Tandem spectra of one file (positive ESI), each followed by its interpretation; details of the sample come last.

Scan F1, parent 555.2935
95.086 7 C7H11+
98.984 15 H4O4P+
109.102 5 C8H13+
155.012 100 C3H8O5P+
239.238 14 C16H31O+
313.273 46
314.282 9
317.066 6 C9H18O10P+
393.237 6
401.289 4
Identity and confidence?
Probably LPI 16:0, C25H49O12P, as [M+H-H2O]+. (p = 0.81). RT 6.7 min.

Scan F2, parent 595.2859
176.995 11
203.052 9
265.008 26
283.020 59 C6H13NaO9P+
313.274 52 C19H37O3+
314.279 11
357.055 10
415.223 40 C19H37NaO6P+
433.233 27 C19H39NaO7P+
595.287 100 precursor
What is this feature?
Probably LPI 16:0, C25H49O12P, as [M+Na]+. (p = 0.83). RT 6.7 min.

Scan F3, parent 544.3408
86.098 5 C5H12N+
104.108 29 C5H14NO+
125.000 6 C2H6O4P+
146.984 8 C4H4O4P+
184.074 100 C5H15NO4P+
185.078 7
483.249 40
484.254 8
542.319 5
544.340 23 precursor
What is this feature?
Probably LPC 20:4, C28H50NO7P, as [M+H]+. (p = 0.73). RT 6.8 min.

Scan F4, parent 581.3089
98.985 14 H4O4P+
109.102 6 C8H13+
121.102 10 C9H13+
135.115 7
155.012 100 C3H8O5P+
247.241 9
265.253 18 C18H33O+
266.256 7
339.291 41 C21H39O3+
340.292 13
What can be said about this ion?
Tentatively the lipid LPI 18:1 (C27H51O12P, [M+H-H2O]+). A better scan would help confirm this. (p = 0.51). RT 6.9 min.

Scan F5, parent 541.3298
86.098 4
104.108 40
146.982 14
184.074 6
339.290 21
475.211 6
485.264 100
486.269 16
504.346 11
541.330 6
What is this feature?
Best ion formula, uncertain: C29H50O7P+. Another ion of the same compound would help confirm this. RT 7.2 min.

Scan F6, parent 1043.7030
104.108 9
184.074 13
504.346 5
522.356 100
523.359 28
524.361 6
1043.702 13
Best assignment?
Ion formula C52H105N2O14P2+; adduct and structure open. Some main peaks are unassigned, so the spectrum may be mixed. RT 7.2 min.

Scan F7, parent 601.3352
98.985 3
155.011 13 C3H8O5P+
173.021 4
261.037 3
335.077 3
341.307 100 C21H41O3+
342.308 20
343.312 2
421.277 3
Which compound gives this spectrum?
Probably LPI 18:0, C27H53O12P, as [M+H]+. (p = 0.78). RT 7.4 min.

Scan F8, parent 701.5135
123.118 9
149.133 5 C11H17+
155.012 9
183.044 8 C12H7O2+
263.239 6
313.272 5
337.275 7 C21H37O3+
575.504 100 C37H67O4+
576.510 37
577.520 13 C37H69O4+
Identity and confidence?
Tentatively 1-palmitoyl-2-linoleoyl-glycero-3-phosphoethanol, CCCCCC=CCC=CCCCCCCCC(=O)OC(COC(=O)CCCCCCCCCCCCCCC)COP(=O)(O)OCC or a related isomer (C39H73O8P, [M+H]+). Class: Glycerophospholipids. (p = 0.55). RT 8.7 min.
Possible structures for C39H73O8P [M+H]+ (probability): 0.55 1-palmitoyl-2-linoleoyl-glycero-3-phosphoethanol, CCCCCC=CCC=CCCCCCCCC(=O)OC(COC(=O)CCCCCCCCCCCCCCC)COP(=O)(O)OCC | 0.13 CCCCCC=CCC=CCCCCCCCC(=O)OCC(COP(=O)(O)OCC)OC(=O)CCCCCCCCCCCCCCC | 0.03 CCCCCC=CCC=CCCCCCCCC(=O)OC(COC(=O)C(C)CCCCCCCCCCCCC)COP(=O)(O)OCC | 0.29 something else

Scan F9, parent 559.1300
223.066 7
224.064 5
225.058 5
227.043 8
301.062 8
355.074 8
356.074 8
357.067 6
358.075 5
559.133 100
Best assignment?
Reads as siloxane background ion. A better scan would help confirm this. (p = 0.90). RT 8.9 min.

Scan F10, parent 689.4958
353.231 7 C18H34NaO5+
354.234 3
409.258 8 C21H38NaO6+
410.254 2
689.497 100 precursor
What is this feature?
Best ion formula, uncertain: C39H70NaO8+. RT 9.1 min.

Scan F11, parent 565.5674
281.295 6
282.280 77 C18H36NO+
283.286 26
299.308 20
309.331 10
310.311 100 C20H40NO+
311.314 18
327.337 22 C20H43N2O+
328.336 7
565.562 9
Best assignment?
Tentatively N-[2-(hexadecanoylamino)ethyl]octadecanamide, CCCCCCCCCCCCCCCCCC(=O)NCCNC(=O)CCCCCCCCCCCCCCC or a related isomer (C36H72N2O2, [M+H]+). Class: Fatty Acyls. (p = 0.52). RT 9.2 min.
Possible structures for C36H72N2O2 [M+H]+ (probability): 0.43 N-[2-(hexadecanoylamino)ethyl]octadecanamide, CCCCCCCCCCCCCCCCCC(=O)NCCNC(=O)CCCCCCCCCCCCCCC | 0.57 something else

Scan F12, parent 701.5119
95.086 7 C7H11+
109.104 4
183.043 7 C5H12O5P+
239.239 6 C16H31O+
263.237 6
313.275 11 C19H37O3+
337.273 5
575.505 100 C37H67O4+
576.507 40
577.510 10
Annotation?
Tentatively 1-palmitoyl-2-linoleoyl-glycero-3-phosphoethanol, CCCCCC=CCC=CCCCCCCCC(=O)OC(COC(=O)CCCCCCCCCCCCCCC)COP(=O)(O)OCC or a related isomer (C39H73O8P, [M+H]+). (p = 0.56). RT 9.4 min.
Possible structures for C39H73O8P [M+H]+ (probability): 0.56 1-palmitoyl-2-linoleoyl-glycero-3-phosphoethanol, CCCCCC=CCC=CCCCCCCCC(=O)OC(COC(=O)CCCCCCCCCCCCCCC)COP(=O)(O)OCC | 0.13 CCCCCC=CCC=CCCCCCCCC(=O)OCC(COP(=O)(O)OCC)OC(=O)CCCCCCCCCCCCCCC | 0.03 CCCCCC=CCC=CCCCCCCCC(=O)OC(COC(=O)C(C)CCCCCCCCCCCCC)COP(=O)(O)OCC | 0.28 something else

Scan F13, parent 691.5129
339.288 2 C19H40NaO3+
353.233 10 C20H33O5+
354.233 1
409.258 6 C21H38NaO6+
410.262 2
505.345 1
597.487 1 C37H66NaO4+ loss of C2H6O4
689.525 3
691.511 100 precursor
Annotation?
Best ion formula, uncertain: C39H72NaO8+. RT 9.5 min.

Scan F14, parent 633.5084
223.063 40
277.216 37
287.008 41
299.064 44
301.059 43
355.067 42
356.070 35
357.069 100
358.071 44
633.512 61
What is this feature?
Ion formula C37H70NaO6+; adduct and structure open. A better scan would help confirm this. RT 9.5 min.

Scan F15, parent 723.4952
148.998 100 C2H7NaO4P+
467.255 15 C23H41NaO6P+
575.505 35
576.508 14
577.513 6
597.485 55
598.488 22
599.501 20 C37H68NaO4+
601.520 8 C37H70NaO4+
723.494 67 precursor
Identity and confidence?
Tentatively CCCCCC=CCC=CCCCCCCCC(=O)OCC(COP(=O)(O)OCC)OC(=O)CCCCCCCCCCCCCCC or a related isomer (C39H73O8P, [M+Na]+). Class: Glycerophospholipids. (p = 0.53). RT 9.5 min.
Possible structures for C39H73O8P [M+Na]+ (probability): 0.30 1-palmitoyl-2-linoleoyl-glycero-3-phosphoethanol, CCCCCC=CCC=CCCCCCCCC(=O)OC(COC(=O)CCCCCCCCCCCCCCC)COP(=O)(O)OCC | 0.20 CCCCCC=CCC=CCCCCCCCC(=O)OCC(COP(=O)(O)OCC)OC(=O)CCCCCCCCCCCCCCC | 0.04 CCCCCC=CCC=CCCCCCCCC(=O)OC(COC(=O)C(C)CCCCCCCCCCCCC)COP(=O)(O)OCC | 0.46 something else

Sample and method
Source given for the study: food metagenome
Instrument: maXis
Sample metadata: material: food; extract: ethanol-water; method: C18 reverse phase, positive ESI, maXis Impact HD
Study: GFOP - Food - Plate1-26;28
Repository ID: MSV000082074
